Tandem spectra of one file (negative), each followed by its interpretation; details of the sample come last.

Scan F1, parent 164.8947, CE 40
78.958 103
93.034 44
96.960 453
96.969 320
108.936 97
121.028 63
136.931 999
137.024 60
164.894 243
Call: Reads as inorganic or metal-containing ion. The spectrum may be mixed. Observed at 0.6 min.

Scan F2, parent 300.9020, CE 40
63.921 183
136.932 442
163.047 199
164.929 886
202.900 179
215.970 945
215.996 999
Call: Reads as inorganic or metal-containing ion. The spectrum may be mixed. Observed at 0.6 min.

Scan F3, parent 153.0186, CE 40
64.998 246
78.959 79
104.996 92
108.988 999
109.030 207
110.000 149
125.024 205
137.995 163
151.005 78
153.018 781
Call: Ion C7H5O4-, likely [M-H]- of C7H6O4; structure open. The spectrum may be mixed. Observed at 0.6 min.

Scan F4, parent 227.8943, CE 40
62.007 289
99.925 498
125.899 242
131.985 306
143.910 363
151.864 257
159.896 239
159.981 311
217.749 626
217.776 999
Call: Reads as inorganic or metal-containing ion. Observed at 0.7 min.

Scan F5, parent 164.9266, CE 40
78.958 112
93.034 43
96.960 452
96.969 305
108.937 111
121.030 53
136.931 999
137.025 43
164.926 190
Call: Reads as inorganic or metal-containing ion. The spectrum may be mixed. Observed at 0.7 min.

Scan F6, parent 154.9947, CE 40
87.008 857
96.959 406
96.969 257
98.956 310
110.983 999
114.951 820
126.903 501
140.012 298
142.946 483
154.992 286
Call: Not annotated. The spectrum may be mixed. Observed at 0.7 min.

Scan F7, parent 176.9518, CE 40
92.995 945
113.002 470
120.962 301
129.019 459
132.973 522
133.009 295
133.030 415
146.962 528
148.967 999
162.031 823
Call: Unknown. The spectrum may be mixed. Observed at 0.7 min.

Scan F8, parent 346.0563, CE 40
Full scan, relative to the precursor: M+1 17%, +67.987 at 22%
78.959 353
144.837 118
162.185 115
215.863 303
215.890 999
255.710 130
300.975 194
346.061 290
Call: Best ion formula, uncertain: C10H13N5O7P-. Much of the strong signal is not assigned to this ion. Observed at 0.7 min.

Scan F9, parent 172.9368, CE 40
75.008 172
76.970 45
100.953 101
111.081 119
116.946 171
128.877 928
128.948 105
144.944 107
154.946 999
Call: Reads as inorganic or metal-containing ion. The spectrum may be mixed. Observed at 0.7 min.

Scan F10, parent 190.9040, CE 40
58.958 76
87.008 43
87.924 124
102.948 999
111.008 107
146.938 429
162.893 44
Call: Reads as inorganic or metal-containing ion. The spectrum may be mixed. Observed at 0.7 min.

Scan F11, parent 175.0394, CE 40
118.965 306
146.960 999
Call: Best ion formula, uncertain: C10H7O3-. This ion alone may not settle the call. Much of the strong signal is not assigned to this ion. The spectrum may be mixed. Observed at 0.7 min.

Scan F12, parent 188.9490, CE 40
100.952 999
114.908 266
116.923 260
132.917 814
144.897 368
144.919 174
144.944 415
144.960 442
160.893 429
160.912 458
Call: Reads as inorganic or metal-containing ion. The spectrum may be mixed. Observed at 0.7 min.

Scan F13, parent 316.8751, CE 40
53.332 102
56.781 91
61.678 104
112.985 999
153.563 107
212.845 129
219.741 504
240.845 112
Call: Reads as inorganic or metal-containing ion. A better scan would help confirm this. The spectrum may be mixed. Observed at 0.7 min.

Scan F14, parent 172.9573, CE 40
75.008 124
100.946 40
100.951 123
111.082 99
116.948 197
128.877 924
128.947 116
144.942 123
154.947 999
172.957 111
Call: Reads as inorganic or metal-containing ion. The spectrum may be mixed. Observed at 0.7 min.

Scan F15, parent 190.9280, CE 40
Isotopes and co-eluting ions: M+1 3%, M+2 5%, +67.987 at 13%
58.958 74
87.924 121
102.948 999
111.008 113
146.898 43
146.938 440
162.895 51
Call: Reads as inorganic or metal-containing ion. Observed at 0.7 min.

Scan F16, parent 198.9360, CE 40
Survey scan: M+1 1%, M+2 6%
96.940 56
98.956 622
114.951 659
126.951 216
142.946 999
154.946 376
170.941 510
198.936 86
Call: Reads as inorganic or metal-containing ion. Observed at 0.7 min.

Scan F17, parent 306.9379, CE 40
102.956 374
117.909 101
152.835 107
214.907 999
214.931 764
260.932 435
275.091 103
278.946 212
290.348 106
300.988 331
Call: Reads as inorganic or metal-containing ion. The spectrum may be mixed. Observed at 0.8 min.

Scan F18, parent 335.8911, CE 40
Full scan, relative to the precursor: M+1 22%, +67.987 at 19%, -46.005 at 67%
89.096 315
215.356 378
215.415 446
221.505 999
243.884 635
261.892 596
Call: Reads as inorganic or metal-containing ion. A better scan would help confirm this. Observed at 0.8 min.

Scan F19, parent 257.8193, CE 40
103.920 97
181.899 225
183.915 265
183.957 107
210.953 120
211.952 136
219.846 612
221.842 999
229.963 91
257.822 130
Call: Reads as inorganic or metal-containing ion. The spectrum may be mixed. Observed at 0.8 min.

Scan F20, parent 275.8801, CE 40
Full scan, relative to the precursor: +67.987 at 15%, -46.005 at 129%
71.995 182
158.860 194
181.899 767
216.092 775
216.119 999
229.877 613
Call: Reads as inorganic or metal-containing ion. A better scan would help confirm this. Observed at 0.8 min.

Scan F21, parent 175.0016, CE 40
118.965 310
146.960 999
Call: Reads as inorganic or metal-containing ion. The spectrum may be mixed. Observed at 0.8 min.

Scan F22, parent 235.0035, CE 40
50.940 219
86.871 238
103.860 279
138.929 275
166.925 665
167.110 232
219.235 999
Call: Reads as inorganic or metal-containing ion. The spectrum may be mixed. Observed at 0.8 min.

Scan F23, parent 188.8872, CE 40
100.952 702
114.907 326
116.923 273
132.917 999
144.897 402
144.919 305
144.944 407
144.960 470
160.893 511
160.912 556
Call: Reads as inorganic or metal-containing ion. The spectrum may be mixed. Observed at 0.8 min.

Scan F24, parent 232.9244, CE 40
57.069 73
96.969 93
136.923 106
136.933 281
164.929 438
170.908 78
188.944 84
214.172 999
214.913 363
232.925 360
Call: Reads as inorganic or metal-containing ion. The spectrum may be mixed. Observed at 0.8 min.

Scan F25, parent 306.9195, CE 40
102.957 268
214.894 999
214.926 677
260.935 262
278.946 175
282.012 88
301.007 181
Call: Reads as inorganic or metal-containing ion. The spectrum may be mixed. Observed at 0.9 min.

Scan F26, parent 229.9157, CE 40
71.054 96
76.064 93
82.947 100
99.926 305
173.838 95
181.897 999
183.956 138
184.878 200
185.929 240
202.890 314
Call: Reads as inorganic or metal-containing ion. The spectrum may be mixed. Observed at 0.9 min.

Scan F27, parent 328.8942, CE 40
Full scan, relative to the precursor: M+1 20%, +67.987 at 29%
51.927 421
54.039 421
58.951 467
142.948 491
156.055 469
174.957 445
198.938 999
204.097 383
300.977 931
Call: Reads as inorganic or metal-containing ion. Observed at 0.9 min.

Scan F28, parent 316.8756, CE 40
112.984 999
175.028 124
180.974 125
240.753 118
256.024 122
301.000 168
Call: Reads as inorganic or metal-containing ion. A better scan would help confirm this. The spectrum may be mixed. Observed at 0.9 min.

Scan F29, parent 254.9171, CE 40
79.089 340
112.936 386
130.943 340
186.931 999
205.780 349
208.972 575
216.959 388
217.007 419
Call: Reads as inorganic or metal-containing ion. The spectrum may be mixed. Observed at 0.9 min.

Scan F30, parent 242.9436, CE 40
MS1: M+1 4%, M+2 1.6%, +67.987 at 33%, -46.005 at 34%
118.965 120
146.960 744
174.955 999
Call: Reads as inorganic or metal-containing ion. A better scan would help confirm this. Observed at 0.9 min.

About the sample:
Species: Triticum aestivum
Acquired on: Thermo Q Exactive HF-X Orbitrap
This injection: strain: Zhengmai 7698; extract: 80% methanol; material: grain; method: negative polarity, C18; chromatography: Reversed phase; Thermo Hypersil GOLD C18 (100 x 2.1mm, 1.9um); sample source: wheat grains
Data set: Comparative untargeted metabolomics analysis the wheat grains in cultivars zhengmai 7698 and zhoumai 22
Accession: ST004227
